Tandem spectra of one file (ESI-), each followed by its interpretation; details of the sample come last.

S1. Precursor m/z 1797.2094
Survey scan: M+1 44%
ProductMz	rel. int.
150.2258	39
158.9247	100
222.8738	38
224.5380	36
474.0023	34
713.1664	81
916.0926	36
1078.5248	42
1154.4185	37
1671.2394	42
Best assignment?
Ion formula probably C94H177N2O25P2-. The selected precursor is its M+1 isotope peak. Retention 17.6 min.

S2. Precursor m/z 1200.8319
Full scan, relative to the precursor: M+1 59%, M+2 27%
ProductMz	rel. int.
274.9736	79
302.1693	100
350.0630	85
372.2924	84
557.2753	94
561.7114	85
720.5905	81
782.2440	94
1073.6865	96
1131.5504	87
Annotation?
Ion formula probably C62H110N11O12-. Confidence 0.66. Retention 17.9 min.
Fragment ions: 1073.6865 C53H91N11O12-•; 372.2924 C24H38NO2-

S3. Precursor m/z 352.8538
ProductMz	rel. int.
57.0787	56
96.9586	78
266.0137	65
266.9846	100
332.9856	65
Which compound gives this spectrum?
Likely inorganic or metal-containing ion. Confidence 0.65. Retention 18.2 min.

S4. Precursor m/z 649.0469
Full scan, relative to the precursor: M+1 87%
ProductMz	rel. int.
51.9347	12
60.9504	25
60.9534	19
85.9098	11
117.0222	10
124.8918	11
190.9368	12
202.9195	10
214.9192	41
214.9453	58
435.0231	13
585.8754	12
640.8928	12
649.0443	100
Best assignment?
Likely inorganic or metal-containing ion. Confidence 0.65. Retention 19.8 min.

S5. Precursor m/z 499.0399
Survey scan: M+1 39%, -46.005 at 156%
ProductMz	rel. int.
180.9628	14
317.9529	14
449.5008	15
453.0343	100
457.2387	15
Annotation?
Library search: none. Formula candidates: C18H16N2O13P- (score 0.08, explains 69%). Losses from the precursor: CH2O2 to 453.0343. Retention 19.9 min.

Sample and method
Sample origin: Mus musculus
Mass spectrometer: Thermo Q Exactive HF-X Orbitrap
Strain: C57BL/6J
Material: liver
Method: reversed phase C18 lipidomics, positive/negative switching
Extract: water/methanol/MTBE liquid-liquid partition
Genotype: p53 K316P mutant
This injection: experimental factor(s): p53 K316P m/m
Study: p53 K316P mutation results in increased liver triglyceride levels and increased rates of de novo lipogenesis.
